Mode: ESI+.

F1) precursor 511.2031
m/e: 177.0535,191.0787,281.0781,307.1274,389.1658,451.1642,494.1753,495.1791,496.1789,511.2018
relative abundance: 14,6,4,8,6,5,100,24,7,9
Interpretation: Tentative formulas, best first: C23H29F2N4O7+, score 0.15. Losses from the precursor: NH3 to 494.1753. RT = 3.1 min

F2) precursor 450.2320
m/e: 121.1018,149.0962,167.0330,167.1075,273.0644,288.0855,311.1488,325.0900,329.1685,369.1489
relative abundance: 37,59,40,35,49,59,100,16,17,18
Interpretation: Composition C20H36NO10+; not identified further. This scan alone may not settle the call. RT = 3.2 min

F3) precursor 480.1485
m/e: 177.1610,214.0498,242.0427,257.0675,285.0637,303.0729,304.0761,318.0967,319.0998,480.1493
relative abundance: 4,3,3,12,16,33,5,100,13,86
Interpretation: Likely formula C22H25NO11 ([M+H]+, ion C22H26NO11+). Likely class: Quinolines and derivatives. Estimated probability 0.84. RT = 3.3 min.
Peak formulas, by exact mass: 318.0967 = C16H16NO6+ | 480.1493 = C22H26NO11+ precursor

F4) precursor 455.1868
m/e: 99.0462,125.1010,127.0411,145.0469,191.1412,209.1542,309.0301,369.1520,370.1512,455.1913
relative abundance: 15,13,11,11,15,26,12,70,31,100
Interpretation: Tentative composition C20H32NaO10+. This scan alone may not settle the call. Estimated probability 0.65. RT = 3.2 min.
Peak formulas, by exact mass: 145.0469 = C4H10NaO4+ | 209.1542 = C13H21O2+ | 455.1913 = C20H32NaO10+ precursor

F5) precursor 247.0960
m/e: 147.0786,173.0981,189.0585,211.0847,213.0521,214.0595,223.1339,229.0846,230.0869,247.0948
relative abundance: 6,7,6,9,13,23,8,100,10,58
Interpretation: Likely formula C14H14O4 ([M+H]+, ion C14H15O4+). Estimated probability 0.77. RT = 3.2 min.
Structure candidates for C14H14O4 [M+H]+, most likely first: Aegelinol, CC1(C)Oc2cc3oc(=O)ccc3cc2CC1O: 0.07 | Marmesin, CC(C)(O)C1Cc2cc3ccc(=O)oc3cc2O1: 0.03 | 2,3-dihydroxy-4,6,7-trimethylnaphthalene-1-carboxylic acid, Cc1cc2c(C)c(O)c(O)c(C(=O)O)c2cc1C: 0.03 | other: 0.87
Peak formulas, by exact mass: 229.0846 = C14H13O3+ | 247.0948 = C14H15O4+ precursor

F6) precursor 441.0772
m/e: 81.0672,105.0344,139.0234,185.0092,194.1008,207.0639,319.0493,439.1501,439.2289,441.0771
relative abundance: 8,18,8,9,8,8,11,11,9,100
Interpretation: Tentative composition C20H18NaO10+. Another ion of the same compound would help confirm this. RT = 3.3 min

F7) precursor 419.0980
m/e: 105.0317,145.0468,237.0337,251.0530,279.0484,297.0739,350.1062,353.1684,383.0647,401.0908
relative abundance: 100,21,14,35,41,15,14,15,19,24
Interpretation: Composition C20H19O10+; not identified further. This scan alone may not settle the call. Some main peaks are unassigned, so the spectrum may be mixed. RT = 3.3 min

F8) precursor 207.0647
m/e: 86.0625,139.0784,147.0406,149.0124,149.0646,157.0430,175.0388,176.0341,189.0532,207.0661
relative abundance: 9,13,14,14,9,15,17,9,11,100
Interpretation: Composition C11H11O4+; not identified further. RT = 3.3 min

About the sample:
Sample origin: Citrus sinensis
Acquired on: maXis 4G
Preparation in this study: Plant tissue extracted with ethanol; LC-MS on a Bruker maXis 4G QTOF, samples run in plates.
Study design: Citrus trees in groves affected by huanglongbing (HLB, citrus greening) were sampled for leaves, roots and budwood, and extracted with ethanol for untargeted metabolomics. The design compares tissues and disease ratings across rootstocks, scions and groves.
Material: Budwood
Genotype: rootstock: Swingle
Hlb disease rating: 3
Strain: Valencia
Project: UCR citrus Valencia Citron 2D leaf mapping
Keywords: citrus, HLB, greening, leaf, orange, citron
